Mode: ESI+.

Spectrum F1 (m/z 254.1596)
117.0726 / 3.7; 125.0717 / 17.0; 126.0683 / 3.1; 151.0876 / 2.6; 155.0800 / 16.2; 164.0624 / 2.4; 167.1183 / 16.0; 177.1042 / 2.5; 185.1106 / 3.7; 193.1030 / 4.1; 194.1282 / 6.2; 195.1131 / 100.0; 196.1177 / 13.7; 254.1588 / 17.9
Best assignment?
Tentatively Verpacamide A, NC(N)=NCCCC1NC(=O)C2CCCN2C1=O or a related isomer (C11H19N5O2, [M+H]+). Likely class: Carboxylic acids and derivatives. Eluted at 416 s.
Possible structures for C11H19N5O2 [M+H]+ (probability): Verpacamide A, NC(N)=NCCCC1NC(=O)C2CCCN2C1=O (0.44); not listed (0.56)
Annotated peaks: 254.1588 C11H20N5O2+ precursor; 195.1131 C10H15N2O2+ loss of CH5N3; 194.1282 C10H16N3O+ loss of CH4N2O; 167.1183 C9H15N2O+ loss of C2H5N3O; 125.0717 C6H9N2O+ loss of C5H11N3O

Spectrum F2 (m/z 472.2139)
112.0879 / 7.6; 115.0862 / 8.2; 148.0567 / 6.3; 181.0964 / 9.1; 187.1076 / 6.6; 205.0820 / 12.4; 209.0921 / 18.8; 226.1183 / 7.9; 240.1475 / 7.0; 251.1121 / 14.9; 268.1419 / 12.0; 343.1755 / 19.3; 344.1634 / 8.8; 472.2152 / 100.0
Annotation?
By mass alone: 115.0862 C5H11N2O+. No formula scored well. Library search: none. Eluted at 258 s.

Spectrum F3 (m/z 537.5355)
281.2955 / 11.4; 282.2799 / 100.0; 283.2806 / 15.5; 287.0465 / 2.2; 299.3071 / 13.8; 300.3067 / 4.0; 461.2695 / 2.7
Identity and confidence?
Tentatively N-[2-(hexadecanoylamino)ethyl]hexadecanamide, CCCCCCCCCCCCCCCC(=O)NCCNC(=O)CCCCCCCCCCCCCCC or a related isomer (C34H68N2O2, [M+H]+). Likely class: Fatty Acyls. Eluted at 761 s.
Possible structures for C34H68N2O2 [M+H]+ (probability): N-[2-(hexadecanoylamino)ethyl]hexadecanamide, CCCCCCCCCCCCCCCC(=O)NCCNC(=O)CCCCCCCCCCCCCCC (0.66); not listed (0.34)
Annotated peaks: 299.3071 C18H39N2O+; 282.2799 C18H36NO+; 281.2955 C18H37N2+

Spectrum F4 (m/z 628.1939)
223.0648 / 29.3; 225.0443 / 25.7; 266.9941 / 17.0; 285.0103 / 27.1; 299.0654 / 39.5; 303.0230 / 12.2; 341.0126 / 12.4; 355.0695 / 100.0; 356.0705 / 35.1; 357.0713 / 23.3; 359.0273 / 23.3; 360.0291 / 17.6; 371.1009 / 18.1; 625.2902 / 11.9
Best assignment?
Reads as siloxane background ion. Eluted at 738 s.

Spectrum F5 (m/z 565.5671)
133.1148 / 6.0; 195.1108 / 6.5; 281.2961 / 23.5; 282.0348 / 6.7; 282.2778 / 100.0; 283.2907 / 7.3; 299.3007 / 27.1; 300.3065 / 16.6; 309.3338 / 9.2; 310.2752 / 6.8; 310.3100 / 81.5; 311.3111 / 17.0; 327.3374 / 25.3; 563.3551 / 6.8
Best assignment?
Tentatively N-[2-(hexadecanoylamino)ethyl]octadecanamide, CCCCCCCCCCCCCCCCCC(=O)NCCNC(=O)CCCCCCCCCCCCCCC or a related isomer (C36H72N2O2, [M+H]+). Likely class: Fatty Acyls. Eluted at 752 s.
Possible structures for C36H72N2O2 [M+H]+ (probability): N-[2-(hexadecanoylamino)ethyl]octadecanamide, CCCCCCCCCCCCCCCCCC(=O)NCCNC(=O)CCCCCCCCCCCCCCC (0.46); not listed (0.54)
Annotated peaks: 327.3374 C20H43N2O+; 310.3100 C20H40NO+; 310.2752 C19H36NO2+; 282.2778 C18H36NO+; 281.2961 C18H37N2+

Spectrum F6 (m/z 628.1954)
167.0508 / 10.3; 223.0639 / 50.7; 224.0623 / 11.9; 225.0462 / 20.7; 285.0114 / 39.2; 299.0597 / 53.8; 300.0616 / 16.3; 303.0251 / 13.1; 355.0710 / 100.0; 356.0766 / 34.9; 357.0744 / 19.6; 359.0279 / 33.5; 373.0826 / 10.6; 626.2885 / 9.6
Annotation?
Reads as siloxane background ion. Eluted at 740 s.

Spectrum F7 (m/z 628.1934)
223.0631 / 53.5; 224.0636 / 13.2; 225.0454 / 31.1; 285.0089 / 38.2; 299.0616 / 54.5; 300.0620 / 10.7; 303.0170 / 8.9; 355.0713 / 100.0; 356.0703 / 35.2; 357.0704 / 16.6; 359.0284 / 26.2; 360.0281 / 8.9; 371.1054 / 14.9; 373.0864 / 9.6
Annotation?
Reads as siloxane background ion. Eluted at 744 s.

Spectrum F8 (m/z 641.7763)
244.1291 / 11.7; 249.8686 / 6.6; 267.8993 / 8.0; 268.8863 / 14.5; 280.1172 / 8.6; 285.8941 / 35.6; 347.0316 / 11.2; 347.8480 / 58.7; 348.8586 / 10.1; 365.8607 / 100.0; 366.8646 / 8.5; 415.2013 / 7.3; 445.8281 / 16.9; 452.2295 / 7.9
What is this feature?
Reads as inorganic or metal-containing ion. This scan alone may not settle the call. Eluted at 306 s.

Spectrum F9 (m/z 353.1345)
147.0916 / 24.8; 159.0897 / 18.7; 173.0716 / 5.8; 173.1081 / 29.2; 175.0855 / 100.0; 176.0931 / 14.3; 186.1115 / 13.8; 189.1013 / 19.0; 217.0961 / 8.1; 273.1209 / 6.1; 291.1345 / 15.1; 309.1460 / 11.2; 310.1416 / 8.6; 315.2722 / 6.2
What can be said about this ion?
Likely formula C16H20N2O7 ([M+H]+, ion C16H21N2O7+). Eluted at 698 s.
Possible structures for C16H20N2O7 [M+H]+ (probability): Cc1cc2nc(C(=O)O)c(=O)n(CC(O)C(O)C(O)CO)c2cc1C (0.38); O=C(O)CCC(=O)OCC1Cc2nc3c(nc2CO1)CC(CO)OC3 (in silico) (0.03); not listed (0.59)
Annotated peaks: 309.1460 C15H21N2O5+ loss of CO2; 291.1345 C15H19N2O4+ loss of CH2O3; 217.0961 C12H13N2O2+ loss of C4H8O5; 189.1013 C11H13N2O+ loss of C5H8O6; 186.1115 C9H16NO3+ loss of C7H5NO4; 176.0931 C7H14NO4+ loss of C9H7NO3; 175.0855 C10H11N2O+ loss of C6H10O6; 173.1081 C11H13N2+ loss of C5H8O7; 173.0716 C10H9N2O+ loss of C6H12O6; 147.0916 C9H11N2+

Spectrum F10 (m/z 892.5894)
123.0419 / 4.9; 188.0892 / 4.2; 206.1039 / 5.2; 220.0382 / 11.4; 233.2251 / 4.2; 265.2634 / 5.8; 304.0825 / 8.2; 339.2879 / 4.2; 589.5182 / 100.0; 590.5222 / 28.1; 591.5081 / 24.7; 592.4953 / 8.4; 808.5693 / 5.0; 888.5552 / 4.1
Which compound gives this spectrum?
Tentatively the lipid PI 37:3 (C46H83O13P, [M+NH4]+). This scan alone may not settle the call. Eluted at 672 s.
Annotated peaks: 592.4953 C36H66NO5+; 591.5081 C34H72O5P+; 589.5182 C38H69O4+; 339.2879 C21H39O3+; 233.2251 C17H29+; 206.1039 C8H16NO5+

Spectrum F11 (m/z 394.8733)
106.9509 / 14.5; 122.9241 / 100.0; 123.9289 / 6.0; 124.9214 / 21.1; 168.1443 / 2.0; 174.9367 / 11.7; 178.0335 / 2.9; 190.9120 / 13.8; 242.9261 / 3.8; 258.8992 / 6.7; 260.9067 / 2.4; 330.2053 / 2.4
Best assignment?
Reads as inorganic or metal-containing ion. Eluted at 73 s.

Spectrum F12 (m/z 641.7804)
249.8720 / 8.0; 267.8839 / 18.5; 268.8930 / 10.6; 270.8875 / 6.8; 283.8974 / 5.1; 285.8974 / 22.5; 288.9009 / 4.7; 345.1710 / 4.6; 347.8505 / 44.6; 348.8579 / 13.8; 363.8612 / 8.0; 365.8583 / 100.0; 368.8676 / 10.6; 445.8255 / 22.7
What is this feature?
Reads as inorganic or metal-containing ion. Eluted at 262 s.

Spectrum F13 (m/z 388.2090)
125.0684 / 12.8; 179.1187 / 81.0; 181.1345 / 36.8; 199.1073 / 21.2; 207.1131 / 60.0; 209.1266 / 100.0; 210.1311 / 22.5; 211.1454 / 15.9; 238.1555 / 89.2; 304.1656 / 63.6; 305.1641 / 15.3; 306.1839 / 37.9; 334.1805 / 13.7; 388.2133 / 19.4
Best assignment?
Ranked ion formulas (unconfirmed): C17H30N3O7+ (score 0.53, explains 90%). Top candidate: [M+H]+ of C17H29N3O7. Under C17H30N3O7+: main product ions: 306.1839 C16H24N3O3+, 304.1656 C16H22N3O3+, 238.1555 C12H20N3O2+, 211.1454 C11H19N2O2+, 209.1266 C11H17N2O2+, 207.1131 C11H15N2O2+, 199.1073 C9H15N2O3+, 181.1345 C10H17N2O+, 179.1187 C10H15N2O+. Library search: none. Eluted at 365 s.

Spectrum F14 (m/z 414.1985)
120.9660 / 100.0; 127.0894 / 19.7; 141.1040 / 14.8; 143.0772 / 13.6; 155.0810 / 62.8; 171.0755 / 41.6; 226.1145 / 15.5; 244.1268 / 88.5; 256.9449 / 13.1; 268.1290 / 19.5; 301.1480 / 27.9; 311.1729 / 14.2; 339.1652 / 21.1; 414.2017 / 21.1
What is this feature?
Losses from the precursor: C2H5NO2 to 339.1652. By mass alone: 141.1040 C7H13N2O+. No formula scored well. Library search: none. Eluted at 302 s.

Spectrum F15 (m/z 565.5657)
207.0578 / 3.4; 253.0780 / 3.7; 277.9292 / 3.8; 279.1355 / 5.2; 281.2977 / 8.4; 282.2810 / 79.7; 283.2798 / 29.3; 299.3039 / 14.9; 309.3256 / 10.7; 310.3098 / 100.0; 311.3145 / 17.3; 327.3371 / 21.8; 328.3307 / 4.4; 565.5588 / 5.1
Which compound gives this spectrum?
Ion formula probably C36H73N2O2+. Eluted at 697 s.
Possible structures for C36H72N2O2 [M+H]+ (probability): N-[2-(hexadecanoylamino)ethyl]octadecanamide, CCCCCCCCCCCCCCCCCC(=O)NCCNC(=O)CCCCCCCCCCCCCCC (0.20); N-[4-(hexadecanoylamino)butyl]hexadecanamide, CCCCCCCCCCCCCCCC(=O)NCCCCNC(=O)CCCCCCCCCCCCCCC (0.07); not listed (0.73)
Annotated peaks: 327.3371 C20H43N2O+; 310.3098 C20H40NO+; 309.3256 C20H41N2+; 299.3039 C18H39N2O+; 282.2810 C18H36NO+; 281.2977 C18H37N2+

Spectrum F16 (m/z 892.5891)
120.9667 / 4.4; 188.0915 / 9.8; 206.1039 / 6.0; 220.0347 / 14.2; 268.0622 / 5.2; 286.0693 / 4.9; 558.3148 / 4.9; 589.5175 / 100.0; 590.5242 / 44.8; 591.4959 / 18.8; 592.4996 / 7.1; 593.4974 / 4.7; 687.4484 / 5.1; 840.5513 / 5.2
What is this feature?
Ion formula probably C46H87NO13P+. Eluted at 676 s.
Annotated peaks: 687.4484 C33H68O12P+; 590.5242 C34H73NO4P+; 268.0622 C15H10NO4+; 206.1039 C8H16NO5+; 188.0915 C8H14NO4+; 120.9667 C2H2O4P+

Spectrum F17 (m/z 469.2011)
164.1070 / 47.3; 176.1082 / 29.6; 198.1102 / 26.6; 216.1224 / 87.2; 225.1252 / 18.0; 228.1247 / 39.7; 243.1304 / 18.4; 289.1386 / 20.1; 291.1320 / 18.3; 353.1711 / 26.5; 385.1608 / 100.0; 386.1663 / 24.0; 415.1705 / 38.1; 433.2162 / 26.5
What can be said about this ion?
Losses from the precursor: 3 H2O to 415.1705, C6H12O6 to 289.1386. No formula scored well. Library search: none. Eluted at 158 s.

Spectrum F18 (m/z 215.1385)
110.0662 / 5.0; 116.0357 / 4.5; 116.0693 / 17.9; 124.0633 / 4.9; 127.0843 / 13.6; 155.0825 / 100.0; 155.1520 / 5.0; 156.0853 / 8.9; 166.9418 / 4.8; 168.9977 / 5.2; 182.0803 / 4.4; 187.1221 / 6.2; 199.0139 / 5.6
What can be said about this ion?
By mass alone: 116.0693 C5H10NO2+. Ranked ion formulas (unconfirmed): C10H19N2O3+ (score 0.24, explains 51%). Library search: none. Eluted at 406 s.

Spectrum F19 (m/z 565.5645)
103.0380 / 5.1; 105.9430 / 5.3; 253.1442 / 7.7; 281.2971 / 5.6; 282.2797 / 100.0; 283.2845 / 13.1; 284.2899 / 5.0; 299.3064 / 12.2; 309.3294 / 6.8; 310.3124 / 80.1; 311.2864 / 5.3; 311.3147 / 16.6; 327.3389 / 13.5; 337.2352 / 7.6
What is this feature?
Tentatively N-[2-(hexadecanoylamino)ethyl]octadecanamide, CCCCCCCCCCCCCCCCCC(=O)NCCNC(=O)CCCCCCCCCCCCCCC or a related isomer (C36H72N2O2, [M+H]+). Likely class: Fatty Acyls. Eluted at 690 s.
Possible structures for C36H72N2O2 [M+H]+ (probability): N-[2-(hexadecanoylamino)ethyl]octadecanamide, CCCCCCCCCCCCCCCCCC(=O)NCCNC(=O)CCCCCCCCCCCCCCC (0.47); not listed (0.53)
Annotated peaks: 327.3389 C20H43N2O+; 310.3124 C20H40NO+; 309.3294 C20H41N2+; 299.3064 C18H39N2O+; 282.2797 C18H36NO+; 281.2971 C18H37N2+

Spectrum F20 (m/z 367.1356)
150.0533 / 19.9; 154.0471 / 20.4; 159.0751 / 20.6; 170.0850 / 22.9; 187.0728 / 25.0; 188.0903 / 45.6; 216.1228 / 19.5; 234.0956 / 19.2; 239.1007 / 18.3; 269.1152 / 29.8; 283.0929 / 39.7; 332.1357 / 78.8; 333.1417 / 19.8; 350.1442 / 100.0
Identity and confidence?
Losses from the precursor: C6H12O6 to 187.0728. No formula scored well. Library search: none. Eluted at 163 s.

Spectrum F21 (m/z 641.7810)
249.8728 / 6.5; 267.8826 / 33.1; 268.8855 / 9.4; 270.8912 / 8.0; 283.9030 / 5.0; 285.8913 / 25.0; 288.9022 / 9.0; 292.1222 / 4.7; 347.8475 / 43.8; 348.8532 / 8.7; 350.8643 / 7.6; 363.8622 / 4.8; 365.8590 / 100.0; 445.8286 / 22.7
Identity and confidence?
Reads as inorganic or metal-containing ion. Eluted at 300 s.

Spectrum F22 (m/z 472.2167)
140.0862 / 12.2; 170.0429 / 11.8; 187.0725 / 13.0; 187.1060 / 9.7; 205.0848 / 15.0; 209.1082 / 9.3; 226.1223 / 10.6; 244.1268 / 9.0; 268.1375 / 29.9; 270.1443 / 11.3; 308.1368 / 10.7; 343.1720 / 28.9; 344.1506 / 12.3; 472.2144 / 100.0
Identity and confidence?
Losses from the precursor: C5H7NO3 to 343.1720. No formula scored well. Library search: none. Eluted at 253 s.

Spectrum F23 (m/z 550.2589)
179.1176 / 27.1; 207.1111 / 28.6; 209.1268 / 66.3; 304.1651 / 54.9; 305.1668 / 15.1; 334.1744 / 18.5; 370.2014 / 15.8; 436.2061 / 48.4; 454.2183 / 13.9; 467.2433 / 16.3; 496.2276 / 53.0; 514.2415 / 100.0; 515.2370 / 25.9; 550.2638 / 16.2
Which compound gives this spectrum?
Losses from the precursor: 2 H2O to 514.2415, 3 H2O to 496.2276. No formula scored well. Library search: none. Eluted at 241 s.

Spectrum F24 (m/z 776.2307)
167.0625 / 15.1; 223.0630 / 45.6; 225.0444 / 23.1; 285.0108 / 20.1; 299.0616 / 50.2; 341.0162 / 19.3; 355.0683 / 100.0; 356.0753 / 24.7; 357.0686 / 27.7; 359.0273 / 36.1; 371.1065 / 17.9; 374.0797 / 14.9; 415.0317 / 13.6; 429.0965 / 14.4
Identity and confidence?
Reads as siloxane background ion. Eluted at 757 s.

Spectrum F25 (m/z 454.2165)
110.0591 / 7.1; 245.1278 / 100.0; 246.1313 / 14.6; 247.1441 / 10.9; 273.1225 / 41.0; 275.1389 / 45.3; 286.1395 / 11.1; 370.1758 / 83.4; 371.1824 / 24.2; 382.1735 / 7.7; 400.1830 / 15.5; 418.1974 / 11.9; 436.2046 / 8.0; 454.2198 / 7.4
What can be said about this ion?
Losses from the precursor: 2 H2O to 418.1974, 3 H2O to 400.1830. Ranked ion formulas (unconfirmed): C25H32N3O3S+ (score 0.35, explains 97%); C21H32N3O8+ (score 0.09, explains 97%). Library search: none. Eluted at 325 s.

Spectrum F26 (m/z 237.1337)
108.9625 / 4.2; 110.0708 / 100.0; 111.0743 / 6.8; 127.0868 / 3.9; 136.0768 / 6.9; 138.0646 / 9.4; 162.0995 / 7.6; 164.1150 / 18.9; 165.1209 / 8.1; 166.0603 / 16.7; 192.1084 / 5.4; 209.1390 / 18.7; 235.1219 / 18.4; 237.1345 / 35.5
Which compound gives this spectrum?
Ion formula probably C11H17N4O2+. Likely class: Carboxylic acids and derivatives. Eluted at 183 s.
Annotated peaks: 237.1345 C11H17N4O2+ precursor; 209.1390 C10H17N4O+ loss of CO; 166.0603 C7H8N3O2+ loss of C4H9N; 138.0646 C6H8N3O+ loss of C5H9NO; 136.0768 C8H10NO+ loss of C3H7N3O; 110.0708 C5H8N3+ loss of C6H9NO2

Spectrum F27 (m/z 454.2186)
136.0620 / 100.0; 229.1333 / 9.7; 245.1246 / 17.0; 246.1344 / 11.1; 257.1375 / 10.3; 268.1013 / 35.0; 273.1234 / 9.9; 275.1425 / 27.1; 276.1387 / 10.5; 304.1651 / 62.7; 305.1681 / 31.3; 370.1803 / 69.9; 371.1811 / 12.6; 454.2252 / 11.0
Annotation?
Ranked ion formulas (unconfirmed): C21H32N3O8+ (score 0.10, explains 100%). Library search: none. Eluted at 382 s.

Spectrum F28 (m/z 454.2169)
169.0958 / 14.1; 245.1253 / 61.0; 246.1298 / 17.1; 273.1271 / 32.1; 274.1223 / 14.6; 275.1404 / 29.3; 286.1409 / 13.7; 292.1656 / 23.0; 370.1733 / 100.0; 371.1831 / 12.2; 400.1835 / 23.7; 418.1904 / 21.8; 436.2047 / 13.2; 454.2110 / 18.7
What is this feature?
Losses from the precursor: H2O to 436.2047, 3 H2O to 400.1835, C6H10O5 to 292.1656. Ranked ion formulas (unconfirmed): C25H32N3O3S+ (score 0.36, explains 93%). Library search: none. Eluted at 315 s.

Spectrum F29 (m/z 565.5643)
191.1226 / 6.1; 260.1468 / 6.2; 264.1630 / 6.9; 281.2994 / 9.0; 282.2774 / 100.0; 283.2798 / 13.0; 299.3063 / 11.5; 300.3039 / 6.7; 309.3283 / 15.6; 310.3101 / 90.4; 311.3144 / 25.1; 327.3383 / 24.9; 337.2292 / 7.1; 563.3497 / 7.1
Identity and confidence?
Tentatively N-[2-(hexadecanoylamino)ethyl]octadecanamide, CCCCCCCCCCCCCCCCCC(=O)NCCNC(=O)CCCCCCCCCCCCCCC or a related isomer (C36H72N2O2, [M+H]+). Likely class: Fatty Acyls. Eluted at 687 s.
Possible structures for C36H72N2O2 [M+H]+ (probability): N-[2-(hexadecanoylamino)ethyl]octadecanamide, CCCCCCCCCCCCCCCCCC(=O)NCCNC(=O)CCCCCCCCCCCCCCC (0.47); not listed (0.53)
Annotated peaks: 327.3383 C20H43N2O+; 310.3101 C20H40NO+; 309.3283 C20H41N2+; 299.3063 C18H39N2O+; 282.2774 C18H36NO+

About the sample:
Study organism: Colostethus panamansis
Acquired on: maXis
Medium: R2A broth
Setting: dorsal skin
Extract: ethyl acetate
Project: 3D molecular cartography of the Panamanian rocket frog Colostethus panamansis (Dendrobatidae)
